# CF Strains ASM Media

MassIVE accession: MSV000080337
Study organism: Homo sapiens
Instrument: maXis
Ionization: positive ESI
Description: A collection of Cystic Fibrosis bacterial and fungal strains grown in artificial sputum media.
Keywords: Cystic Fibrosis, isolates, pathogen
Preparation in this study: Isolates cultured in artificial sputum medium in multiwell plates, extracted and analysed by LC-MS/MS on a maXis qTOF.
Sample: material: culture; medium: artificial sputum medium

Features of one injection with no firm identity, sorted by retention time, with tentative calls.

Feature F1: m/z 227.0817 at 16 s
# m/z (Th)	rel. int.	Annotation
88.032	7
112.895	11
118.064	7	C8H8N+ (loss of C5H3NO2)
125.069	27
128.048	7	C9H6N+ (loss of C4H5NO2)
129.046	7
143.069	7
154.073	17
155.063	11
181.079	9
183.056	24	C11H7N2O+ (loss of C2H4O)
184.063	69
185.066	11
199.087	14	C12H11N2O+ (loss of CO)
212.057	100
213.062	14
213.107	8
227.081	22	precursor
ID: Likely formula C13H10N2O2 ([M+H]+, ion C13H11N2O2+). Estimated probability 0.90.
Structure candidates for C13H10N2O2 [M+H]+, most likely first: 6-Methoxyphenazin-1-ol, COc1cccc2nc3c(O)cccc3nc12 0.06; COc1cccc2nc3ccc(O)cc3nc12 (in silico) 0.04; not listed 0.90

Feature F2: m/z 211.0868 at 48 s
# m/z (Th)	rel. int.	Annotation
77.038	6	C6H5+ phenyl
89.015	6
90.046	6
91.045	5
166.056	7
167.061	12	C11H7N2+ (loss of C2H4O)
168.042	6
168.068	100
169.071	26
181.075	8	C12H9N2+ (loss of CH2O)
182.083	17
183.091	28	C12H11N2+ (loss of CO)
184.095	9
193.075	6	C13H9N2+ (loss of H2O)
196.061	45
197.069	13	C12H9N2O+ (loss of CH2)
200.059	11
211.086	44	precursor
ID: [M+H]+ of C13H10N2O, probably Pyocyanin, C[n+]1c2ccccc2nc2c([O-])cccc21. Class: Diazanaphthalenes. Estimated probability 0.76.
Structure candidates for C13H10N2O [M+H]+, most likely first: Pyocyanin, C[n+]1c2ccccc2nc2c([O-])cccc21 0.76; not listed 0.24

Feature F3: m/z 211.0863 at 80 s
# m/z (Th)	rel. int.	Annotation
105.034	15	C7H5O+ (loss of C6H6N2)
106.037	17
118.917	9
128.962	10
140.048	9	C10H6N+ (loss of C3H5NO)
142.049	13
167.058	16
168.069	100
168.927	9
169.079	11
172.065	15
181.072	13
182.080	13
183.093	40	C12H11N2+ (loss of CO)
184.058	11
196.063	38
197.070	22	C12H9N2O+ (loss of CH2)
211.085	11	precursor
ID: Likely formula C13H10N2O ([M+H]+, ion C13H11N2O+). This scan alone may not settle the call. Estimated probability 0.84.
Structure candidates, most likely first: Pyocyanin, C[n+]1c2ccccc2nc2c([O-])cccc21 as [M+H]+ 0.27; C[n+]1c2ccccc2nc2cc(O)ccc21 as [M]+ 0.08; 1-Methoxyphenazine, COc1cccc2nc3ccccc3nc12 as [M+H]+ 0.07; not listed 0.58
